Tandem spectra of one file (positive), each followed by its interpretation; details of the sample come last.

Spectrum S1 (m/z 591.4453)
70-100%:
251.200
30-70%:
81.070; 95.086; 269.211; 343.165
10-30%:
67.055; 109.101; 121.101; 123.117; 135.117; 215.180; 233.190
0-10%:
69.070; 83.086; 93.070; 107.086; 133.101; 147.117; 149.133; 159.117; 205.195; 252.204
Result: Formula candidates: C32H63O9+ (90% of fragment height). If right, neutral C32H62O9, [M+H]+. If C32H63O9+: peaks explained: 269.211 C16H29O3+, 251.200 C16H27O2+, 233.190 C16H25O+, 215.180 C16H23+, 205.195 C15H25+, 159.117 C12H15+, 149.133 C11H17+, 147.117 C11H15+, 135.117 C10H15+, 133.101 C10H13+, 123.117 C9H15+, 121.101 C9H13+, 109.101 C8H13+, 107.086 C8H11+, 95.086 C7H11+, 93.070 C7H9+, 83.086 C6H11+, 81.070 C6H9+, 69.070 C5H9+, 67.055 C5H7+. Observed at 5.1 min.

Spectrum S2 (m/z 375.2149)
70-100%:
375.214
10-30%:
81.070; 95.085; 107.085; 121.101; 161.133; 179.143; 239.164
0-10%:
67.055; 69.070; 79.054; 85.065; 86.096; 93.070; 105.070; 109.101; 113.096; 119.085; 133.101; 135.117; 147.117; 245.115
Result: Low-mass fragments fit 161.133 C12H17+, 147.117 C11H15+, 135.117 C10H15+, 133.101 C10H13+, 121.101 C9H13+, 119.085 C9H11+, 113.096 C7H13O+, 109.101 C8H13+, 107.085 C8H11+, 105.070 C8H9+, 95.085 C7H11+, 93.070 C7H9+, 86.096 C5H12N+, 85.065 C5H9O+, 81.070 C6H9+, 79.054 C6H7+, 69.070 C5H9+, 67.055 C5H7+. Observed at 5.1 min.

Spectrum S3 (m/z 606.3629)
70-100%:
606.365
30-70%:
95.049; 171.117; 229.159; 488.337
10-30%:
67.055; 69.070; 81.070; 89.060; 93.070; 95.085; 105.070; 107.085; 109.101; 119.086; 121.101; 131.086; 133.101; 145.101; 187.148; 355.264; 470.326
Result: Formula candidates: C33H52NO9+ (100% of fragment height). If C33H52NO9+: fragment formulas: 488.337 C29H46NO5+, 470.326 C29H44NO4+, 355.264 C24H35O2+, 229.159 C16H21O+, 187.148 C14H19+, 171.117 C13H15+, 145.101 C11H13+, 133.101 C10H13+, 131.086 C10H11+, 121.101 C9H13+, 119.086 C9H11+, 109.101 C8H13+, 107.085 C8H11+, 105.070 C8H9+, 95.085 C7H11+, 95.049 C6H7O+, 93.070 C7H9+, 81.070 C6H9+, 69.070 C5H9+, 67.055 C5H7+. Observed at 5.3 min.

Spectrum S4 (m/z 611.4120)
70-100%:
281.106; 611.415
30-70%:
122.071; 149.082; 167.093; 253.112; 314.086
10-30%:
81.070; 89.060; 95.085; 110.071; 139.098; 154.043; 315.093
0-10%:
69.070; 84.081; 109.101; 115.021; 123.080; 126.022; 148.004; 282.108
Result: Low-mass fragments fit 139.098 C6H11N4+, 122.071 C6H8N3+, 110.071 C5H8N3+, 109.101 C8H13+, 95.085 C7H11+, 89.060 C4H9O2+, 84.081 C5H10N+, 81.070 C6H9+, 69.070 C5H9+. Observed at 5.1 min.

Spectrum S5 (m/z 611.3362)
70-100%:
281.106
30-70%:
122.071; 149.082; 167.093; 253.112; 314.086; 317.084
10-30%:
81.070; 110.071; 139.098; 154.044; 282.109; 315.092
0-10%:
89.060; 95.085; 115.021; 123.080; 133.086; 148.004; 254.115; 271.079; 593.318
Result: Low-mass fragments fit 149.082 C7H9N4+, 139.098 C6H11N4+, 133.086 C6H13O3+, 122.071 C6H8N3+, 110.071 C5H8N3+, 95.085 C7H11+, 89.060 C4H9O2+, 81.070 C6H9+. Observed at 5.2 min.

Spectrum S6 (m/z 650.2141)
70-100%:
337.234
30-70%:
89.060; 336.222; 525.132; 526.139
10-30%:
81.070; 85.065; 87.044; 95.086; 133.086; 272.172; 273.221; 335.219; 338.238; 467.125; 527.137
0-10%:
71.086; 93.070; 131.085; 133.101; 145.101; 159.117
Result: Low-mass fragments fit 159.117 C12H15+, 145.101 C11H13+, 133.101 C10H13+, 133.086 C6H13O3+, 131.085 C10H11+, 95.086 C7H11+, 93.070 C7H9+, 89.060 C4H9O2+, 87.044 C4H7O2+, 85.065 C5H9O+, 81.070 C6H9+, 71.086 C5H11+. Observed at 5.6 min.

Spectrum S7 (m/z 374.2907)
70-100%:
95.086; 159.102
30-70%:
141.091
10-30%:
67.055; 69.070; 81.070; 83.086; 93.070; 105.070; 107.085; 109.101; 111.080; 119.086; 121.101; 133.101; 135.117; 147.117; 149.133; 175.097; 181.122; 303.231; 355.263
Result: A weak lead: FA 20:2;O3, C20H36O5, [M+NH4]+. Estimated probability 0.57. Observed at 4.9 min.
Peaks: m/z 67.055 C5H7+ | m/z 69.070 C5H9+ | m/z 81.070 C6H9+ | m/z 83.086 C6H11+ | m/z 93.070 C7H9+ | m/z 95.086 C7H11+ | m/z 105.070 C8H9+ | m/z 107.085 C8H11+ | m/z 109.101 C8H13+ | m/z 111.080 C7H11O+ | m/z 119.086 C9H11+ | m/z 121.101 C9H13+ | m/z 133.101 C10H13+ | m/z 135.117 C10H15+ | m/z 141.091 C8H13O2+ | m/z 147.117 C11H15+ | m/z 149.133 C11H17+ | m/z 159.102 C8H15O3+ | m/z 175.097 C8H15O4+ | m/z 181.122 C11H17O2+ | m/z 303.231 C20H31O2+

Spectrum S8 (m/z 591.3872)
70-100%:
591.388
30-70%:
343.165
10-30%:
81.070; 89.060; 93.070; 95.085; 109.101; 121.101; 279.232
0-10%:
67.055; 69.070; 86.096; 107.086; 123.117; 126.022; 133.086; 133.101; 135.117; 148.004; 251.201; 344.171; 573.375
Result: Losses from the precursor: H2O to 573.375. Low-mass fragments fit 135.117 C10H15+, 133.101 C10H13+, 133.086 C6H13O3+, 123.117 C9H15+, 121.101 C9H13+, 109.101 C8H13+, 107.086 C8H11+, 95.085 C7H11+, 93.070 C7H9+, 89.060 C4H9O2+, 86.096 C5H12N+, 81.070 C6H9+, 69.070 C5H9+, 67.055 C5H7+. Observed at 5.3 min.

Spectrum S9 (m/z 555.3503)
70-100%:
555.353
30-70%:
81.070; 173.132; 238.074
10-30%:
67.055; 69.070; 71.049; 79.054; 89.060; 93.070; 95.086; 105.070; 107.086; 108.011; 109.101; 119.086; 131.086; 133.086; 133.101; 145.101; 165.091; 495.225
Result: Ion formula probably C26H47N6O7+. The call may need more than this one scan. Estimated probability 0.61. Observed at 5.5 min.
Peaks: m/z 67.055 C5H7+ | m/z 69.070 C5H9+ | m/z 71.049 C4H7O+ | m/z 79.054 C6H7+ | m/z 81.070 C6H9+ | m/z 93.070 C7H9+ | m/z 95.086 C7H11+ | m/z 105.070 C8H9+ | m/z 107.086 C8H11+ | m/z 109.101 C8H13+ | m/z 119.086 C9H11+ | m/z 131.086 C10H11+ | m/z 133.101 C10H13+ | m/z 145.101 C11H13+ | m/z 165.091 C10H13O2+ | m/z 173.132 C13H17+ | m/z 238.074 C14H10N2O2+• | m/z 555.353 C26H47N6O7+ (precursor)

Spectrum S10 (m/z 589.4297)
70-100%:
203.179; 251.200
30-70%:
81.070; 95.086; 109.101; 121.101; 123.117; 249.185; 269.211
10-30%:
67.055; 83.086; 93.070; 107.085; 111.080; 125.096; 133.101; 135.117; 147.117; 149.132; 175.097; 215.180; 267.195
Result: Low-mass fragments fit 149.132 C11H17+, 147.117 C11H15+, 135.117 C10H15+, 133.101 C10H13+, 125.096 C8H13O+, 123.117 C9H15+, 121.101 C9H13+, 111.080 C7H11O+, 109.101 C8H13+, 107.085 C8H11+, 95.086 C7H11+, 93.070 C7H9+, 83.086 C6H11+, 81.070 C6H9+, 67.055 C5H7+. Observed at 5.1 min.

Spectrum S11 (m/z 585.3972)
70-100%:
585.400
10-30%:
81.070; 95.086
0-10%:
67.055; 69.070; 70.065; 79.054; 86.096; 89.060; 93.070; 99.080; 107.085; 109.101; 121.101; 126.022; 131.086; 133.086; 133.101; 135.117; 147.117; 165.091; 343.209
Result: Low-mass fragments fit 147.117 C11H15+, 135.117 C10H15+, 133.101 C10H13+, 131.086 C10H11+, 121.101 C9H13+, 109.101 C8H13+, 107.085 C8H11+, 99.080 C6H11O+, 95.086 C7H11+, 93.070 C7H9+, 89.060 C4H9O2+, 86.096 C5H12N+, 81.070 C6H9+, 79.054 C6H7+, 70.065 C4H8N+, 69.070 C5H9+, 67.055 C5H7+. Observed at 5.3 min.

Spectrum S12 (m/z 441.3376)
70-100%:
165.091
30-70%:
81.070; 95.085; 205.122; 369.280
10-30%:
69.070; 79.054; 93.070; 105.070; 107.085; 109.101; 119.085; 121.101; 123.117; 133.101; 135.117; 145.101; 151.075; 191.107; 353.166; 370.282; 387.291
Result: [M+H]+ of C29H44O3; a weak lead is 13'-hydroxy-alpha-tocotrienol, CC(=CCCC(C)=CCCC(C)=CCCC1(C)CCc2c(C)c(O)c(C)c(C)c2O1)CO or something close to it. Estimated probability 0.50. Observed at 5.2 min.
Peaks: m/z 69.070 C5H9+ | m/z 79.054 C6H7+ | m/z 81.070 C6H9+ | m/z 93.070 C7H9+ | m/z 95.085 C7H11+ | m/z 105.070 C8H9+ | m/z 107.085 C8H11+ | m/z 109.101 C8H13+ | m/z 119.085 C9H11+ | m/z 121.101 C9H13+ | m/z 123.117 C9H15+ | m/z 133.101 C10H13+ | m/z 135.117 C10H15+ | m/z 145.101 C11H13+ | m/z 151.075 C9H11O2+ | m/z 165.091 C10H13O2+ | m/z 191.107 C12H15O2+ | m/z 205.122 C13H17O2+ | m/z 369.280 C25H37O2+ | m/z 387.291 C25H39O3+
Candidates for C29H44O3 [M+H]+, with the chance of each: 13'-hydroxy-alpha-tocotrienol, CC(=CCCC(C)=CCCC(C)=CCCC1(C)CCc2c(C)c(O)c(C)c(C)c2O1)CO (0.34) | Vatiquinone, CC(C)=CCCC(C)=CCCC(C)=CCCC(C)(O)CCC1=C(C)C(=O)C(C)=C(C)C1=O (0.06) | other (0.60)

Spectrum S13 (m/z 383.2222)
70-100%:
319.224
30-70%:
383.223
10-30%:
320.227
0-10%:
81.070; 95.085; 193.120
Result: Low-mass fragments fit 95.085 C7H11+, 81.070 C6H9+. Observed at 5.2 min.

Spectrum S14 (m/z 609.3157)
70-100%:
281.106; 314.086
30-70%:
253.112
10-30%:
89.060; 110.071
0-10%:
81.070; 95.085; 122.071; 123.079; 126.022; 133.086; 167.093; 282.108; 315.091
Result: Low-mass fragments fit 133.086 C6H13O3+, 110.071 C5H8N3+, 95.085 C7H11+, 89.060 C4H9O2+, 81.070 C6H9+. Observed at 5.3 min.

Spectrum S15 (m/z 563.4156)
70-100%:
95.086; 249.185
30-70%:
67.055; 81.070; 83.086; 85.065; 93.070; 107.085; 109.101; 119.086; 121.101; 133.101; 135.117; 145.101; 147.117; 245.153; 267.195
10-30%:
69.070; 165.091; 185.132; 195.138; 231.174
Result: Formula candidates: C30H59O9+ (100% of fragment height). If right, neutral C30H58O9, [M+H]+. If C30H59O9+: peaks explained: 267.195 C16H27O3+, 249.185 C16H25O2+, 245.153 C16H21O2+, 231.174 C16H23O+, 195.138 C12H19O2+, 185.132 C14H17+, 165.091 C10H13O2+, 147.117 C11H15+, 145.101 C11H13+, 135.117 C10H15+, 133.101 C10H13+, 121.101 C9H13+, 119.086 C9H11+, 109.101 C8H13+, 107.085 C8H11+, 95.086 C7H11+, 93.070 C7H9+, 85.065 C5H9O+, 83.086 C6H11+, 81.070 C6H9+, 69.070 C5H9+, 67.055 C5H7+. Observed at 5.4 min.

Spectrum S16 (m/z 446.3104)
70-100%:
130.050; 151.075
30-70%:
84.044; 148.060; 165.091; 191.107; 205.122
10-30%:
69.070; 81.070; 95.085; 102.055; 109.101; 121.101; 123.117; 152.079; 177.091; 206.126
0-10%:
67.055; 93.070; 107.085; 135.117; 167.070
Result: Ion formula probably C23H44NO7+. Estimated probability 0.53. Observed at 5.1 min.
Peaks: m/z 67.055 C5H7+ | m/z 69.070 C5H9+ | m/z 81.070 C6H9+ | m/z 84.044 C4H6NO+ | m/z 93.070 C7H9+ | m/z 95.085 C7H11+ | m/z 102.055 C4H8NO2+ | m/z 107.085 C8H11+ | m/z 109.101 C8H13+ | m/z 121.101 C9H13+ | m/z 123.117 C9H15+ | m/z 130.050 C5H8NO3+ | m/z 135.117 C10H15+ | m/z 148.060 C5H10NO4+ | m/z 151.075 C9H11O2+ | m/z 165.091 C10H13O2+ | m/z 167.070 C9H11O3+ | m/z 177.091 C11H13O2+ | m/z 191.107 C12H15O2+ | m/z 205.122 C13H17O2+

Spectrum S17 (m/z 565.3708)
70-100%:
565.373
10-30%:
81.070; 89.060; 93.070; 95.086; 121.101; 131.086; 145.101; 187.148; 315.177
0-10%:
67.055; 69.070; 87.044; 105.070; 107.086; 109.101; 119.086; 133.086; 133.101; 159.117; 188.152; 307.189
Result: Formula candidates: C30H54NaO8+ (96% of fragment height). Low-mass fragments fit 159.117 C12H15+, 145.101 C11H13+, 133.101 C10H13+, 133.086 C6H13O3+, 131.086 C10H11+, 121.101 C9H13+, 119.086 C9H11+, 109.101 C8H13+, 107.086 C8H11+, 105.070 C8H9+, 95.086 C7H11+, 93.070 C7H9+, 89.060 C4H9O2+, 87.044 C4H7O2+, 81.070 C6H9+, 69.070 C5H9+, 67.055 C5H7+. Observed at 5.6 min.

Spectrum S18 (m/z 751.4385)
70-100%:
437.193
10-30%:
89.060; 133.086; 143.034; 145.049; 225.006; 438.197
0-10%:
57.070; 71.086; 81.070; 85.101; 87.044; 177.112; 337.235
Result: Low-mass fragments fit 89.060 C4H9O2+, 87.044 C4H7O2+, 85.101 C6H13+, 71.086 C5H11+, 57.070 C4H9+. Observed at 5.5 min.

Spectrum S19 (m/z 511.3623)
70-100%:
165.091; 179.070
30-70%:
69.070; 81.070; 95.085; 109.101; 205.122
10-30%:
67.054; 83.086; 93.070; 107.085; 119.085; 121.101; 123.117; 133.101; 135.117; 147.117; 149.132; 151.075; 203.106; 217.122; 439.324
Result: Ion C29H51O7+, likely [M+H]+ of C29H50O7; structure open. Estimated probability 0.77. Observed at 5.3 min.
Peaks: m/z 67.054 C5H7+ | m/z 69.070 C5H9+ | m/z 81.070 C6H9+ | m/z 83.086 C6H11+ | m/z 93.070 C7H9+ | m/z 95.085 C7H11+ | m/z 107.085 C8H11+ | m/z 109.101 C8H13+ | m/z 119.085 C9H11+ | m/z 121.101 C9H13+ | m/z 123.117 C9H15+ | m/z 133.101 C10H13+ | m/z 135.117 C10H15+ | m/z 147.117 C11H15+ | m/z 149.132 C11H17+ | m/z 151.075 C9H11O2+ | m/z 165.091 C10H13O2+ | m/z 179.070 C10H11O3+ | m/z 203.106 C13H15O2+ | m/z 205.122 C13H17O2+ | m/z 217.122 C14H17O2+
Candidates for C29H50O7 [M+H]+, with the chance of each: CC1=C(C)C(=O)C(CCC(C)(O)CCCC(C)(O)CCCC(C)(O)CCC(O)C(C)(C)O)=C(C)C1=O (in silico) (0.12) | other (0.88)

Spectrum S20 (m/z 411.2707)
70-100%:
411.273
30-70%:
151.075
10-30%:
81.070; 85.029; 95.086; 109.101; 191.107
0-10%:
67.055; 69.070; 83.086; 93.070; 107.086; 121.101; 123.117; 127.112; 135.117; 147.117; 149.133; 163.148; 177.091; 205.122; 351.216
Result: Low-mass fragments fit 163.148 C12H19+, 149.133 C11H17+, 147.117 C11H15+, 135.117 C10H15+, 127.112 C8H15O+, 123.117 C9H15+, 121.101 C9H13+, 109.101 C8H13+, 107.086 C8H11+, 95.086 C7H11+, 93.070 C7H9+, 85.029 C4H5O2+, 83.086 C6H11+, 81.070 C6H9+, 69.070 C5H9+, 67.055 C5H7+. Observed at 5.3 min.

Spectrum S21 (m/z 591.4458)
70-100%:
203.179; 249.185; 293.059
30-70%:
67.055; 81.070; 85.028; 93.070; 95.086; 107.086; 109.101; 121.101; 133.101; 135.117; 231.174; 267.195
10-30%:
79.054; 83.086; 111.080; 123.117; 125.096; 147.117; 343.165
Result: Low-mass fragments fit 147.117 C11H15+, 135.117 C10H15+, 133.101 C10H13+, 125.096 C8H13O+, 123.117 C9H15+, 121.101 C9H13+, 111.080 C7H11O+, 109.101 C8H13+, 107.086 C8H11+, 95.086 C7H11+, 93.070 C7H9+, 85.028 C4H5O2+, 83.086 C6H11+, 81.070 C6H9+, 79.054 C6H7+, 67.055 C5H7+. Observed at 5.7 min.

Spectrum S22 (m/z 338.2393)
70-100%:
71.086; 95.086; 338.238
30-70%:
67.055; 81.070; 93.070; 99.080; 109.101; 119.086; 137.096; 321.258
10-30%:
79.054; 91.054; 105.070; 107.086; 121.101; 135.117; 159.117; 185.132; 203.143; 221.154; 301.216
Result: Low-mass fragments fit 137.096 C9H13O+, 135.117 C10H15+, 121.101 C9H13+, 119.086 C9H11+, 109.101 C8H13+, 107.086 C8H11+, 105.070 C8H9+, 99.080 C6H11O+, 95.086 C7H11+, 93.070 C7H9+, 91.054 C7H7+, 81.070 C6H9+, 79.054 C6H7+, 71.086 C5H11+, 67.055 C5H7+. Observed at 5.6 min.

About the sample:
Species: Homo sapiens
Acquired on: Q Exactive
Study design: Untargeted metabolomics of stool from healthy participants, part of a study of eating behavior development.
Clinical group: healthy
Extract: ethanol-water (9:1)
Material: stool
Method: C18 RP-UHPLC, Q Exactive, positive mode
Data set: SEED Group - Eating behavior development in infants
Tags: Metabolomics
Accession: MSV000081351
